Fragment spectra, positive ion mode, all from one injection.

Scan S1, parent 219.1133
219.1131: 1000 <precursor>; 119.0607: 455 <C7H7N2+>; 132.1024: 382; 60.0449: 270 <C2H6NO+>; 90.0551: 169 <C3H8NO2+>; 86.0966: 141; 130.0504: 125; 173.1290: 122; 72.0811: 114 <C4H10N+>; 159.1131: 108; 127.0394: 106; 101.0599: 88 <C5H9O2+>; 202.1080: 67; 148.0608: 65; 100.0759: 63 <C5H10NO+>; 55.0548: 62 <C4H7+>; 154.0866: 55 <C8H12NO2+ (C4H3N lost)>; 84.0446: 54 <C4H6NO+>; 184.0974: 49; 111.0443: 42 <C6H7O2+>; 120.0640: 39; 172.9527: 38; 81.0338: 35 <C5H5O+>; 87.0442: 35 <C4H7O2+>; 102.0552: 30 <C4H8NO2+>; 154.9419: 28; 83.0494: 28 <C5H7O+>; 116.0344: 24; 200.0923: 23; 86.0602: 22 <C4H8NO+>; 133.1056: 22; 87.0554: 21 <C3H7N2O+>; 182.0817: 20; 70.0655: 20 <C4H8N+>; 124.0761: 19 <C7H10NO+ (C5H5NO lost)>; 172.1334: 19.
ID: Ion formula probably C12H15N2O2+. Confidence 0.58.
Ranked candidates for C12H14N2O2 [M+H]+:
  5-(benzimidazol-1-yl)pentanoic acid, O=C(O)CCCCn1cnc2ccccc21 (11%)
  none of these (89%)

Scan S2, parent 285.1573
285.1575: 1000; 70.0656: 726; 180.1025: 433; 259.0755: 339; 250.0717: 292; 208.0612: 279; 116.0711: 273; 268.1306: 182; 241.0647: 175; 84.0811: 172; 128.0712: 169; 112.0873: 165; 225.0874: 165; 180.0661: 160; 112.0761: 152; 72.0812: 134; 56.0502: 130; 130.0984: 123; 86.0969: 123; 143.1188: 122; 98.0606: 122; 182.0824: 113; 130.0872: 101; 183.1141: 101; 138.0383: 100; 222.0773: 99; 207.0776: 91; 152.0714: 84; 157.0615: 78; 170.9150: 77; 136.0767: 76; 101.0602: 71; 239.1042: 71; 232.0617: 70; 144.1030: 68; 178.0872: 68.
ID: Neutral losses: NH3 to 268.1306. Fragments with one fitting formula: 157.0615 C6H9N2O3+, 152.0714 C8H10NO2+, 128.0712 C6H10NO2+, 116.0711 C5H10NO2+, 112.0873 C5H10N3+, 112.0761 C6H10NO+, 101.0602 C5H9O2+, 98.0606 C5H8NO+, 86.0969 C5H12N+, 84.0811 C5H10N+, 72.0812 C4H10N+, 70.0656 C4H8N+. No formula scored well. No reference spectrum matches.

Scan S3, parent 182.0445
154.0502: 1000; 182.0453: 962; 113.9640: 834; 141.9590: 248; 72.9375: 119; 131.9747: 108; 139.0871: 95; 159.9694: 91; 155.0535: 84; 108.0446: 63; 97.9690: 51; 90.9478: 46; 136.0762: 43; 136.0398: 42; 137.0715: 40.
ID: Ion formula probably C8H8NO4+.

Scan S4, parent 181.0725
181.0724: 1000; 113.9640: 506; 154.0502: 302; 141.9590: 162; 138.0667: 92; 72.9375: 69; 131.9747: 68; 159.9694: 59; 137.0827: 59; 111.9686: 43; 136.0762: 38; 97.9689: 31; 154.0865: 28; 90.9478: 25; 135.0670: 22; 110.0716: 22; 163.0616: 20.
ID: The ion is C7H9N4O2+.

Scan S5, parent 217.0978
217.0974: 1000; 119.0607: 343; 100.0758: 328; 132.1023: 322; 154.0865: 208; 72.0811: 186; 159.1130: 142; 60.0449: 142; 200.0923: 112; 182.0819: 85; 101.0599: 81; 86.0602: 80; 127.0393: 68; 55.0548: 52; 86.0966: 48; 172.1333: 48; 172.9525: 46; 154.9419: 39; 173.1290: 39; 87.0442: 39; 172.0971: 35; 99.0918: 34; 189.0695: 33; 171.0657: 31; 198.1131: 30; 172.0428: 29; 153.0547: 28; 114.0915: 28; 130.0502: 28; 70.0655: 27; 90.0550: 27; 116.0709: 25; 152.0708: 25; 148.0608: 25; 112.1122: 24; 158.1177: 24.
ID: Ion formula probably C12H13N2O2+. May be an in-source fragment.

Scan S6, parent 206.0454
108.0446: 1000 <C6H6NO+ (C4H2O3 lost)>; 162.0551: 955 <C9H8NO2+ (CO2 lost)>; 190.0503: 419; 206.0452: 333 <precursor>; 144.0450: 269 <C9H6NO+ (CH2O3 lost)>; 108.0810: 257; 184.9703: 246; 153.0550: 231; 184.9303: 183; 161.1076: 173; 156.9751: 159; 179.1184: 157; 163.1231: 156; 80.0498: 132; 178.0502: 128 <C9H8NO3+ (CO lost)>; 202.9411: 116; 189.1027: 115; 160.0396: 101 <C9H6NO2+ (CH2O2 lost)>; 101.0599: 98; 146.0608: 95; 109.0479: 94; 171.0655: 81; 55.0548: 79; 137.0461: 76; 82.0654: 73.
ID: Likely formula C10H7NO4 ([M+H]+, ion C10H8NO4+). Confidence 0.76.

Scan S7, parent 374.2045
86.0966: 1000 <C5H12N+>; 132.0772: 516 <C4H10N3O2+>; 87.0555: 404 <C3H7N2O+>; 243.1091: 331 <C9H15N4O4+>; 84.0446: 308 <C4H6NO+>; 70.0656: 302 <C4H8N+>; 226.0825: 300 <C9H12N3O4+>; 84.0810: 291 <C5H10N+>; 72.0812: 227 <C4H10N+>; 147.0768: 190 <C5H11N2O3+>; 209.0562: 166; 115.0506: 156 <C4H7N2O2+>; 294.1456: 142 <C14H20N3O4+ (CH8N2O2 lost)>; 129.1027: 140 <C6H13N2O+>; 116.0710: 125 <C5H10NO2+>; 132.1024: 123 <C6H14NO2+>; 200.1401: 114 <C9H18N3O2+>; 130.0868: 114 <C6H12NO2+>; 101.0712: 108 <C4H9N2O+>; 315.1477: 104; 181.0613: 103 <C8H9N2O3+>; 130.0503: 96 <C5H8NO3+>; 339.1669: 92 <C15H23N4O5+ (H2O + NH3 lost)>; 98.0238: 82 <C4H4NO2+>; 298.1403: 75 <C13H20N3O5+ (C2H8N2O lost)>; 215.1395: 73 <C10H19N2O3+>; 340.1514: 70; 110.0715: 67 <C5H8N3+>; 297.1085: 65; 330.1703: 63; 201.1241: 59 <C9H17N2O3+>; 277.1187: 59 <C14H17N2O4+ (CH11N3O2 lost)>; 356.1938: 59 <C15H26N5O5+ (H2O lost)>; 242.1501: 57 <C11H20N3O3+>; 70.0292: 56 <C3H4NO+>; 243.1346: 52 <C11H19N2O4+>.
ID: [M+H]+ of C15H27N5O6; a weak lead is Asn-Gln-Ile, CCC(C)C(NC(=O)C(CCC(N)=O)NC(=O)C(N)CC(N)=O)C(=O)O or something close to it. Confidence 0.50.
Ranked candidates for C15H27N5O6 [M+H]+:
  Asn-Gln-Ile, CCC(C)C(NC(=O)C(CCC(N)=O)NC(=O)C(N)CC(N)=O)C(=O)O (20%)
  Asn-Gln-Leu, CC(C)CC(NC(=O)C(CCC(N)=O)NC(=O)C(N)CC(N)=O)C(=O)O (11%)
  none of these (69%)

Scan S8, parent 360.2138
129.1026: 1000 <C6H13N2O+>; 86.0966: 868 <C5H12N+>; 84.0810: 679 <C5H10N+>; 185.1654: 555 <C10H21N2O+>; 72.0811: 424 <C4H10N+>; 213.1602: 188 <C11H21N2O2+>; 130.1060: 137; 148.0608: 105 <C5H10NO4+>; 70.0655: 91 <C4H8N+>; 183.1497: 86 <C10H19N2O+>; 228.1709: 70 <C11H22N3O2+>; 85.0843: 69; 186.1688: 63; 101.1075: 61 <C5H13N2+>; 132.1024: 53 <C6H14NO2+>; 87.1000: 51; 261.1450: 48 <C11H21N2O5+ (C5H9NO lost)>; 230.0774: 44 <C8H12N3O5+>.
ID: [M+H]+ of C16H29N3O6; a weak lead is Leu-Val-Glu, CC(C)CC(N)C(=O)NC(C(=O)NC(CCC(=O)O)C(=O)O)C(C)C or something close to it. Class: Polypeptides. Confidence 0.51.
Ranked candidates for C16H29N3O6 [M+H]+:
  Val-Ile-Glu, CCC(C)C(NC(=O)C(N)C(C)C)C(=O)NC(CCC(=O)O)C(=O)O (6%)
  Leu-Val-Glu, CC(C)CC(N)C(=O)NC(C(=O)NC(CCC(=O)O)C(=O)O)C(C)C (4%)
  Ile-Val-Glu, CCC(C)C(N)C(=O)NC(C(=O)NC(CCC(=O)O)C(=O)O)C(C)C (4%)
  none of these (86%)

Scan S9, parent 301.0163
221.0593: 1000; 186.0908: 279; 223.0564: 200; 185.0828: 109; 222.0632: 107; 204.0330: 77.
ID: Neutral losses: SO3 to 221.0593. Tentative formulas, best first: C10H10ClN4O3S+, score 0.39. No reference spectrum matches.

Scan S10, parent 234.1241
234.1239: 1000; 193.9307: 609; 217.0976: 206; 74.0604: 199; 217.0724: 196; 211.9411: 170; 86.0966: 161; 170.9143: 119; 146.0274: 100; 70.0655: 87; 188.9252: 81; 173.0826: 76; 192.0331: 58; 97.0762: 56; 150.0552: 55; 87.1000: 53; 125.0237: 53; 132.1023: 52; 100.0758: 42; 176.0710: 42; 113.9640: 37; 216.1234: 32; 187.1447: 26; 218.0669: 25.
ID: Ion formula probably C12H16N3O2+. This spectrum alone may not be enough to confirm it.

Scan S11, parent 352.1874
136.0762: 1000 <C8H10NO+>; 86.0966: 575 <C5H12N+>; 72.0811: 571 <C4H10N+>; 235.1445: 494 <C13H19N2O2+>; 120.0812: 365 <C8H10N+>; 84.0810: 297 <C5H10N+>; 231.1708: 179 <C11H23N2O3+>; 70.0655: 167 <C4H8N+>; 263.1394: 161 <C14H19N2O3+ (C3H7NO2 lost)>; 253.1190: 129 <C12H17N2O4+ (C5H9NO lost)>; 191.1186: 127 <C11H15N2O+>; 129.1027: 122 <C6H13N2O+>; 116.0710: 117 <C5H10NO2+>.
ID: [M+H]+ of C17H25N3O5; a weak lead is Tyr-Val-Ala, CC(NC(=O)C(NC(=O)C(N)Cc1ccc(O)cc1)C(C)C)C(=O)O or something close to it. Confidence 0.52.
Ranked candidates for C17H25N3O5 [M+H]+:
  Tyr-Val-Ala, CC(NC(=O)C(NC(=O)C(N)Cc1ccc(O)cc1)C(C)C)C(=O)O (13%)
  Tyr-Ala-Val, CC(NC(=O)C(N)Cc1ccc(O)cc1)C(=O)NC(C(=O)O)C(C)C (12%)
  Val-Tyr-Ala, CC(NC(=O)C(Cc1ccc(O)cc1)NC(=O)C(N)C(C)C)C(=O)O (3%)
  none of these (72%)

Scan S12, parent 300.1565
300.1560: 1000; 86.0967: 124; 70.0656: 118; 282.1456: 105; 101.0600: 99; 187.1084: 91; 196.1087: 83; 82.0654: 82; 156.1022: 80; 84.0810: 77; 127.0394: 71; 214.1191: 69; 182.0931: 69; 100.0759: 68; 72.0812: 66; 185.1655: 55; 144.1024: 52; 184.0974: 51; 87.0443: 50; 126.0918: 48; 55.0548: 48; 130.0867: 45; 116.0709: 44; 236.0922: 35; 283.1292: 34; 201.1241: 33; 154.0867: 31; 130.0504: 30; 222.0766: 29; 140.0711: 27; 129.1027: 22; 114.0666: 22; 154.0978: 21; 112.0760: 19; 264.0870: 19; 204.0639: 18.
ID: Neutral losses: NH3 to 283.1292, H2O to 282.1456, C6H10O4 to 154.0978. Tentative formulas, best first: C13H22N3O5+, score 0.85. If right, neutral C13H21N3O5, [M+H]+. Assuming C13H22N3O5+: main product ions: 283.1292 C13H19N2O5+, 282.1456 C13H20N3O4+, 236.0922 C12H14NO4+, 222.0766 C11H12NO4+, 214.1191 C9H16N3O3+, 201.1241 C9H17N2O3+, 196.1087 C9H14N3O2+, 187.1084 C8H15N2O3+, 185.1655 C10H21N2O+, 184.0974 C9H14NO3+, 182.0931 C8H12N3O2+, 156.1022 C8H14NO2+, 154.0978 C7H12N3O+, 154.0867 C8H12NO2+, 144.1024 C7H14NO2+, 140.0711 C7H10NO2+, 130.0867 C6H12NO2+, 130.0504 C5H8NO3+, 129.1027 C6H13N2O+, 127.0394 C6H7O3+, 126.0918 C7H12NO+, 116.0709 C5H10NO2+, 114.0666 C4H8N3O+, 112.0760 C6H10NO+, 101.0600 C5H9O2+, 100.0759 C5H10NO+, 87.0443 C4H7O2+, 86.0967 C5H12N+, 84.0810 C5H10N+, 82.0654 C5H8N+, 72.0812 C4H10N+, 70.0656 C4H8N+, 55.0548 C4H7+. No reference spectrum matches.

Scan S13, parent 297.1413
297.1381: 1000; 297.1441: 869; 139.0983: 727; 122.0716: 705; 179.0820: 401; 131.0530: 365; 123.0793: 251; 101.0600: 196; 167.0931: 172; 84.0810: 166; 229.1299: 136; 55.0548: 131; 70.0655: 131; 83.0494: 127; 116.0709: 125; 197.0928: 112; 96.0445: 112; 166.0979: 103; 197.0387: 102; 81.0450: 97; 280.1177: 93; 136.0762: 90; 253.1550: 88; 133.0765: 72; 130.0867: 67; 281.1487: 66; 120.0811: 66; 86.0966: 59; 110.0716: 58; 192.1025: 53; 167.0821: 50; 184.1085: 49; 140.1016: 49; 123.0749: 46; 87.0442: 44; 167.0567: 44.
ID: Fragments with one fitting formula: 133.0765 C8H9N2+, 130.0867 C6H12NO2+, 120.0811 C8H10N+, 116.0709 C5H10NO2+, 101.0600 C5H9O2+, 96.0445 C5H6NO+, 87.0442 C4H7O2+, 86.0966 C5H12N+, 84.0810 C5H10N+, 83.0494 C5H7O+, 81.0450 C4H5N2+, 70.0655 C4H8N+, 55.0548 C4H7+. No formula scored well. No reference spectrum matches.

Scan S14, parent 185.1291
126.0918: 1000 <C7H12NO+ (C2H5NO lost)>; 125.1078: 268 <C7H13N2+ (C2H4O2 lost)>; 185.1292: 217 <precursor>; 143.1184: 138 <C7H15N2O+ (C2H2O lost)>; 127.0951: 78; 100.0759: 72 <C5H10NO+ (C4H7NO lost)>; 98.0603: 66 <C5H8NO+ (C4H9NO lost)>; 86.0967: 66 <C5H12N+ (C4H5NO2 lost)>; 145.1340: 44.
ID: Likely formula C9H16N2O2 ([M+H]+, ion C9H17N2O2+). Confidence 0.86.
Ranked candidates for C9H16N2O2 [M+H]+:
  N-[3-(2-oxopyrrolidin-1-yl)propyl]acetamide, CC(=O)NCCCN1CCCC1=O (44%)
  none of these (56%)

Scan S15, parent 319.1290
301.1187: 1000 <C16H17N2O4+ (H2O lost)>; 319.1288: 719 <precursor>; 211.0871: 273 <C13H11N2O+>; 302.1223: 206; 257.0924: 170 <C14H13N2O3+ (C2H6O2 lost)>; 86.0967: 106 <C5H12N+>; 116.0709: 83 <C5H10NO2+>; 258.0969: 64; 70.0655: 62 <C4H8N+>; 84.0810: 62 <C5H10N+>; 229.0975: 60 <C13H13N2O2+ (C3H6O3 lost)>; 240.0871: 52 <C11H14NO5+ (C5H5N lost)>; 212.0908: 49; 72.0811: 49 <C4H10N+>.
ID: Ion formula probably C16H19N2O5+. This spectrum alone may not be enough to confirm it. Confidence 0.60.

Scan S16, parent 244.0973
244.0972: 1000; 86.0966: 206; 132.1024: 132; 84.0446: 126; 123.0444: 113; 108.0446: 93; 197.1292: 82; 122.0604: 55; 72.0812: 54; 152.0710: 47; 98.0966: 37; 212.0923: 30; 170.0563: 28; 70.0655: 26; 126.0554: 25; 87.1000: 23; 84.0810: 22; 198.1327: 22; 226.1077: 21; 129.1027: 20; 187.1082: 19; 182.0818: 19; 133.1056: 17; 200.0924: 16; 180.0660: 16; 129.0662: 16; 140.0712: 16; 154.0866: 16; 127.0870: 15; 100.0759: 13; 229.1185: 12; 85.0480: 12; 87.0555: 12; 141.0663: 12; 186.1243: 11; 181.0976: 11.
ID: Likely formula C14H13NO3 ([M+H]+, ion C14H14NO3+).
